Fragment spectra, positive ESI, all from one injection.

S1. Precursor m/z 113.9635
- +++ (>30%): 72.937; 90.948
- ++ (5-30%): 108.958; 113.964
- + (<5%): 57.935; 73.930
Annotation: Reads as iron adduct ion (FeC2H4NO+). Elutes at 0.2 min.

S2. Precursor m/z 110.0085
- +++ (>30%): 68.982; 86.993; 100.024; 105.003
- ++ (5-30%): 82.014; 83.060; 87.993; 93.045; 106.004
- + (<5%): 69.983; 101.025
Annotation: Reads as magnesium adduct ion (MgC3H4NO2+). Elutes at 0.2 min.

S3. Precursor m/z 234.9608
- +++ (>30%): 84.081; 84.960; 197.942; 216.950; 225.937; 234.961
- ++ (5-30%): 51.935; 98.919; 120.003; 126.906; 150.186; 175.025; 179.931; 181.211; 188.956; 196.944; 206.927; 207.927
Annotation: Likely inorganic or metal-containing ion. Elutes at 0.2 min.

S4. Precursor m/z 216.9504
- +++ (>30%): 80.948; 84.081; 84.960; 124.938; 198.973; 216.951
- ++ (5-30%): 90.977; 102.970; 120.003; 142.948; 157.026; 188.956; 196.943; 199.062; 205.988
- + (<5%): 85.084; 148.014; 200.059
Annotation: Likely inorganic or metal-containing ion. This scan alone may not settle the call. Elutes at 0.2 min.

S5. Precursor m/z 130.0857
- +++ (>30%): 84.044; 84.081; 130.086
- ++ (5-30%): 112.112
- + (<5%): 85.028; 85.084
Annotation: Tentatively Pipecolic acid, O=C(O)C1CCCCN1 (C6H11NO2, [M+H]+). Class: Carboxylic acids and derivatives. Elutes at 0.2 min.
Annotated peaks: 84.044: C4H6NO+ (loss of C2H6O); 84.081: C5H10N+ (loss of CH2O2); 130.086: precursor
Candidates for C6H11NO2 [M+H]+, with the chance of each: Pipecolic acid, O=C(O)C1CCCCN1, p=0.70; none of these, p=0.30

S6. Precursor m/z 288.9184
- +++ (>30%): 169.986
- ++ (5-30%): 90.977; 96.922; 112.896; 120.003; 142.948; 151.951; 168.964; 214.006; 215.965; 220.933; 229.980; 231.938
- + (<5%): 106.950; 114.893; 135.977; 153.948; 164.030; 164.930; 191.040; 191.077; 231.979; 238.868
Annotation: Likely inorganic or metal-containing ion. Elutes at 0.2 min.

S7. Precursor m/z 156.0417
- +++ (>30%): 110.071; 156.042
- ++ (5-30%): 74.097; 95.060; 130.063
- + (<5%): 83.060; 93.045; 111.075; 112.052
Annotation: Likely inorganic or metal-containing ion. This scan alone may not settle the call. Elutes at 0.2 min.

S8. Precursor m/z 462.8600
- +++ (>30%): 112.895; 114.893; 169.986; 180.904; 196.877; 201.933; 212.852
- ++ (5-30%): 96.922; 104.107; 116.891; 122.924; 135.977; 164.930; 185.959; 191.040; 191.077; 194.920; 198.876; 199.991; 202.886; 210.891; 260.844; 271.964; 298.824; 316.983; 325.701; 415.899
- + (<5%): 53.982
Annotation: Likely inorganic or metal-containing ion. Elutes at 0.2 min.

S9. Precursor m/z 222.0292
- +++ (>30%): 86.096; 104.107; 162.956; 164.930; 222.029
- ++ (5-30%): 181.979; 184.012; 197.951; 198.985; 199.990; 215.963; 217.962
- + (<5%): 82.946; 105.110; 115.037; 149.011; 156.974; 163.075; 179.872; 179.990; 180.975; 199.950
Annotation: Tentatively Phosphocholine, C[N+](C)(C)CCOP(=O)([O-])O (C5H14NO4P, [M+K]+). Class: Organic phosphoric acids and derivatives. Elutes at 0.3 min.
Annotated peaks: 86.096: C5H12N+; 104.107: C5H14NO+; 162.956: C2H5KO4P+ (loss of C3H9N); 222.029: precursor
Candidates for C5H14NO4P [M+K]+, with the chance of each: Phosphocholine, C[N+](C)(C)CCOP(=O)([O-])O, p=0.61; none of these, p=0.39

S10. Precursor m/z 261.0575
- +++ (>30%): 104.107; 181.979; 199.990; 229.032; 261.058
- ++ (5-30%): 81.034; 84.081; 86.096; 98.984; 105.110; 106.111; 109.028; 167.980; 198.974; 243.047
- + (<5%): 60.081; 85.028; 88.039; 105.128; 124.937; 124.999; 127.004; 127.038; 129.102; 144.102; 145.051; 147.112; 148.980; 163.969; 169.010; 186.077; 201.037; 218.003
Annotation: Losses from the precursor: H2O to 243.047, CH4O to 229.032. Fragments with one fitting formula: 109.028 C6H5O2+, 85.028 C4H5O2+, 81.034 C5H5O+. Formula: undetermined. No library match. Elutes at 0.3 min.

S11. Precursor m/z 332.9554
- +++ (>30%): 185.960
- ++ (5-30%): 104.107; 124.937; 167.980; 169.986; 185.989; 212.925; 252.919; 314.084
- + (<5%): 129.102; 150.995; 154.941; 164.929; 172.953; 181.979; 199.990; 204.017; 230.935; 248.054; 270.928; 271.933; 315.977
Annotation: Likely inorganic or metal-containing ion. Elutes at 0.3 min.

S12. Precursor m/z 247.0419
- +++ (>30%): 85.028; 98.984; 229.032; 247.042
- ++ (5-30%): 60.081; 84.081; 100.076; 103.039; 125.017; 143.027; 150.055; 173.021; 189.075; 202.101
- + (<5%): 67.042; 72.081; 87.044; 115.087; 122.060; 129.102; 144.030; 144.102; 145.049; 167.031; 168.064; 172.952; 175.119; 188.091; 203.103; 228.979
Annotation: Losses from the precursor: H2O to 229.032. Fragments with one fitting formula: 103.039 C4H7O3+, 85.028 C4H5O2+. Often a marker: 85.028 (the acylcarnitine marker); isomers are possible. Formula: undetermined. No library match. Elutes at 0.3 min.

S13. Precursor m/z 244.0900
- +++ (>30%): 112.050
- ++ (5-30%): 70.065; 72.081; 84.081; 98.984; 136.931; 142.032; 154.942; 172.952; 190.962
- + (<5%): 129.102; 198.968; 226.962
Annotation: Formula: undetermined. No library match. Elutes at 0.3 min.

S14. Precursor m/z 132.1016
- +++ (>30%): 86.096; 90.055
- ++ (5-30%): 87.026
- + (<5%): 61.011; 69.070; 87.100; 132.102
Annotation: [M+H]+ of C6H13NO2; a weak lead is Leucine, CC(C)CC(N)C(=O)O or something close to it. Class: Carboxylic acids and derivatives. Elutes at 0.4 min.
Annotated peaks: 86.096: C5H12N+ (loss of CH2O2); 90.055: C3H8NO2+ (loss of C3H6); 132.102: precursor
Candidates for C6H13NO2 [M+H]+, with the chance of each: Leucine, CC(C)CC(N)C(=O)O, p=0.55; Isoleucine, CCC(C)C(N)C(=O)O, p=0.06; none of these, p=0.39

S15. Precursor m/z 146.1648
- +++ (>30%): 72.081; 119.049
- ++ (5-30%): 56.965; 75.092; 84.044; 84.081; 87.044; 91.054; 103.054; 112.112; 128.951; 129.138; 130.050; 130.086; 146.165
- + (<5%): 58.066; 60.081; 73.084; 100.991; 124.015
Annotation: Likely spermidine, NCCCCNCCCN (C7H19N3, [M+H]+). Some main peaks are unassigned, so the spectrum may be mixed. Elutes at 0.4 min.

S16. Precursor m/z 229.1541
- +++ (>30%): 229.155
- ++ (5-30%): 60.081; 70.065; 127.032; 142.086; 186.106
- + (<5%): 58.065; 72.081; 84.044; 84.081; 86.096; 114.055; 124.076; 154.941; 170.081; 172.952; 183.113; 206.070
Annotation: Ion formula C11H21N2O3+; adduct and structure open. This scan alone may not settle the call. Elutes at 0.4 min.

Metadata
Species: Mus musculus
Instrument: Q Exactive
Preparation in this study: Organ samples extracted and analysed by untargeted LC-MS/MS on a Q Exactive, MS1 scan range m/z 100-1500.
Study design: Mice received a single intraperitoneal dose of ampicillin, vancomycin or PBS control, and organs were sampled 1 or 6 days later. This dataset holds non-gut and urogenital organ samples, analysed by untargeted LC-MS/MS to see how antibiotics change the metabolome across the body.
Sex: female
Material: lung
Project: ABX 3D Mouse Plates 22-28
